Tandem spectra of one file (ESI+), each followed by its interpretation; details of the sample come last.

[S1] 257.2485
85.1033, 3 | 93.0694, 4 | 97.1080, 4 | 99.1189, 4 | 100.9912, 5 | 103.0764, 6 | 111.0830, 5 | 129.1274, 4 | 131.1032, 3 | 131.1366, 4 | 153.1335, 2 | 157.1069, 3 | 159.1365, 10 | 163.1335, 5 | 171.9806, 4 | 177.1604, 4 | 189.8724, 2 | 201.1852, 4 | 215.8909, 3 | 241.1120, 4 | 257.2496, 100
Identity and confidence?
Ion C16H33O2+, likely [M+H]+ of C16H32O2; structure open. RT 7.6 min.

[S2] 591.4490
133.0883, 14 | 265.2558, 4 (C18H33O+) | 309.2794, 100 (C20H37O2+) | 310.2828, 32 | 588.4099, 10 | 591.4452, 8 (C32H63O9+ precursor)
What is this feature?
Ion C32H63O9+, likely [M+H]+ of C32H62O9; structure open. Class: Fatty Acyls. RT 7.7 min.
Possible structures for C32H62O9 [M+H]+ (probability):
- CCCCCCCCC=CCCCCCCCC(=O)OCCOCCOCCOCCOCCOCCOCCO (in silico): 0.18
- something else: 0.82

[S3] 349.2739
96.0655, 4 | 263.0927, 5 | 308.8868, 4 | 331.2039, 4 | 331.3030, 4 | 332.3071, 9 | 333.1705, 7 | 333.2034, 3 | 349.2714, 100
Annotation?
Best ion formula, uncertain: C20H38NaO3+. Another ion of the same compound would help confirm this. RT 7.7 min.

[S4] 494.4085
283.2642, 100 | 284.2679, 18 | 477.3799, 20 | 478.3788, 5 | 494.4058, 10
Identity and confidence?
Composition C26H56NO7+; not identified further. Some main peaks are unassigned, so the spectrum may be mixed. RT 7.6 min.

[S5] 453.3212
89.0604, 1 | 133.0863, 2 | 145.0871, 1 (C7H13O3+) | 157.1008, 2 (C12H13+) | 183.0800, 2 (C13H11O+) | 187.1502, 1 (C14H19+) | 239.1505, 8 (C10H23O6+) | 240.1472, 2 | 261.0802, 1 | 308.9865, 1 | 317.1902, 1 | 318.1571, 2 | 332.8968, 1 | 342.3264, 2 | 366.1740, 1 | 415.2913, 1 | 425.1592, 1 | 434.2717, 1 | 434.4000, 1 | 435.3772, 1 | 453.3188, 100 (C26H45O6+ precursor)
What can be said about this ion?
Best ion formula, uncertain: C26H45O6+. RT 7.2 min.

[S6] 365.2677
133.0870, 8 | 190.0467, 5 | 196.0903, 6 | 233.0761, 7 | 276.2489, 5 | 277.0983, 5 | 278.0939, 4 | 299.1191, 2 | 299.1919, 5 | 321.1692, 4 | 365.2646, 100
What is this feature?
Best ion formula, uncertain: C20H38NaO4+. Another ion of the same compound would help confirm this. RT 7.1 min.

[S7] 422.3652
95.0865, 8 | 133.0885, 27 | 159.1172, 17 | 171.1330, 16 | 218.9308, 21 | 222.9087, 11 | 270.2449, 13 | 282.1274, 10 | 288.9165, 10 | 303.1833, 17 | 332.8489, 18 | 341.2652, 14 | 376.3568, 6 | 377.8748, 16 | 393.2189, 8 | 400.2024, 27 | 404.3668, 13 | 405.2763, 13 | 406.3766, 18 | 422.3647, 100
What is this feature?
Losses from the precursor: CH2O2 to 376.3568. By mass alone: 95.0865 C7H11+. RT 7.4 min.

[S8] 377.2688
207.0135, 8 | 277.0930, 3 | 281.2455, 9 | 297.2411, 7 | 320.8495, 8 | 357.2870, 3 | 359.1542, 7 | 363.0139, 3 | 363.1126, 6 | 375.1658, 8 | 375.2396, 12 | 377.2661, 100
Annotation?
Best ion formula, uncertain: C21H38NaO4+. Another ion of the same compound would help confirm this. RT 7.1 min.

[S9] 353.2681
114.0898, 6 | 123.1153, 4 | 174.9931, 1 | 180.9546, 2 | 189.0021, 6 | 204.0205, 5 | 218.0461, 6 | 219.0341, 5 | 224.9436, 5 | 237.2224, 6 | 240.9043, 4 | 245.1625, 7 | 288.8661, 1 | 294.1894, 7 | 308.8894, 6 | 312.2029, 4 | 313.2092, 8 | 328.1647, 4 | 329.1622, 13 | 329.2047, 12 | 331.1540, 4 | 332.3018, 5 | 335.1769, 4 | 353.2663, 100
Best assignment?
Best ion formula, uncertain: C19H38NaO4+. Another ion of the same compound would help confirm this. RT 7.1 min.

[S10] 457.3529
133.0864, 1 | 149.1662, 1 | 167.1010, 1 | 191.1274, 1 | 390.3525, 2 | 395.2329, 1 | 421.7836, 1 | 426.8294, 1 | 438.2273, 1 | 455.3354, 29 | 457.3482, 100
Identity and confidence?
Composition C24H50NaO6+; not identified further. Another ion of the same compound would help confirm this. RT 7.4 min.

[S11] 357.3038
85.1020, 6 (C6H13+) | 95.0810, 7 | 97.1000, 9 (C7H13+) | 109.1004, 24 (C8H13+) | 110.0525, 5 | 111.1155, 14 (C8H15+) | 121.1001, 5 (C9H13+) | 124.1301, 5 | 135.1195, 25 | 138.1782, 9 | 143.1070, 9 (C8H15O2+) | 149.1316, 14 (C11H17+) | 157.1101, 7 | 165.1555, 6 | 171.1343, 6 | 204.0620, 7 | 209.1662, 7 | 210.2035, 8 | 247.2453, 42 | 248.2481, 5 | 265.2542, 100 (C18H33O+) | 266.2546, 18 | 283.2650, 24 (C18H35O2+) | 283.2973, 5 (C19H39O+) | 284.2603, 5 | 329.9008, 7 | 330.8302, 6 | 332.3171, 5 | 334.7209, 6 | 338.2202, 4 | 339.2948, 54 | 340.2969, 24 | 357.3018, 25 (C21H41O4+ precursor)
Identity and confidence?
Ion C21H41O4+, likely [M+H]+ of C21H40O4; structure open. This scan alone may not settle the call. RT 7.4 min.

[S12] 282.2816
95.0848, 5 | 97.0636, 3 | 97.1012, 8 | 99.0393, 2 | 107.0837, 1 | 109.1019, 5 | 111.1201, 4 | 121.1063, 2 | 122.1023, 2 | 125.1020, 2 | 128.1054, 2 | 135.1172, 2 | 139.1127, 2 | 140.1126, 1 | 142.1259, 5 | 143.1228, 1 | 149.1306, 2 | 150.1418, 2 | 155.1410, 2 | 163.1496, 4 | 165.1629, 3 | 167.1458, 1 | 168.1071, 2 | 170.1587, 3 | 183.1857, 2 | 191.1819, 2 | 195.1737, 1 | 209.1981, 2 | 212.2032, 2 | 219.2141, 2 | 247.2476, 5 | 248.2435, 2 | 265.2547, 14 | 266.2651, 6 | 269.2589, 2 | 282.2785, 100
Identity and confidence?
Probably FA 18:1 amide, C18H35NO, as [M+H]+. RT 7.2 min.

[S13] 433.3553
89.0561, 4 | 117.1024, 5 | 121.0831, 6 | 189.0522, 7 | 283.2661, 100 (C18H35O2+) | 283.3065, 12 | 284.2665, 32 | 345.3037, 5 (C20H41O4+) | 369.8884, 5 | 387.2546, 5 | 395.2432, 6 | 396.8744, 5 | 400.8198, 5 | 433.3557, 7 (C24H49O6+ precursor)
Best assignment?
Tentatively 2-[2-[2-(2-hydroxyethoxy)ethoxy]ethoxy]ethyl hexadecanoate, CCCCCCCCCCCCCCCC(=O)OCCOCCOCCOCCO or a related isomer (C24H48O6, [M+H]+). This scan alone may not settle the call. RT 7.7 min.
Possible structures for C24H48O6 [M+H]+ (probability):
- 2-[2-[2-(2-hydroxyethoxy)ethoxy]ethoxy]ethyl hexadecanoate, CCCCCCCCCCCCCCCC(=O)OCCOCCOCCOCCO: 0.60
- something else: 0.40

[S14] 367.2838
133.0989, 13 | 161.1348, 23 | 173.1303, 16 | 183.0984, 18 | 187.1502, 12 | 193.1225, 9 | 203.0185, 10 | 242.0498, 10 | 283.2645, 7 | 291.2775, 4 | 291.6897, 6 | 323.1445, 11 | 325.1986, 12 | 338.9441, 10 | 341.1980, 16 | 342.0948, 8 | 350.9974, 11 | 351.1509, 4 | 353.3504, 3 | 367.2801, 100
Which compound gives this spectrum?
Best ion formula, uncertain: C20H40NaO4+. Another ion of the same compound would help confirm this. RT 7.5 min.

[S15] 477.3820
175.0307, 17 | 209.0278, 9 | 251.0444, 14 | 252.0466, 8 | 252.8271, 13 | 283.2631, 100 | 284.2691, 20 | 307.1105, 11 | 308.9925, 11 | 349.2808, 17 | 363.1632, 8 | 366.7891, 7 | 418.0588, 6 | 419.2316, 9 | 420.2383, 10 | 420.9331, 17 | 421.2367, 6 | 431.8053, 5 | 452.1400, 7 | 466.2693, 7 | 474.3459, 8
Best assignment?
Best ion formula, uncertain: C26H53O7+. This scan alone may not settle the call. RT 7.7 min.

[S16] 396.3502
83.0842, 2 (C6H11+) | 93.0696, 2 (C7H9+) | 95.0872, 3 (C7H11+) | 109.1013, 2 (C8H13+) | 112.1131, 11 (C7H14N+) | 163.1453, 1 | 201.0256, 2 | 239.2337, 4 | 256.2644, 10 (C16H34NO+) | 350.3411, 36 (C23H44NO+) | 351.3461, 12 | 352.3461, 3 | 394.2609, 2 | 396.3474, 100 (C24H46NO3+ precursor)
Annotation?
Best ion formula, uncertain: C24H46NO3+. RT 7.2 min.

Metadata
Sample origin: Homo sapiens
Mass spectrometer: maXis
Study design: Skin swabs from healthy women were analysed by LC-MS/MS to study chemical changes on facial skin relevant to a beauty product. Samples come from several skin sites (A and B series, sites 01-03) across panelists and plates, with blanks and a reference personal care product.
Sample: material: facial skin swab; extract: ethanol-water 1:1; method: C18 reverse phase, ESI positive, maXis; clinical group: healthy
Dataset: Shiseido skin samples
Keywords: skin, beauty products
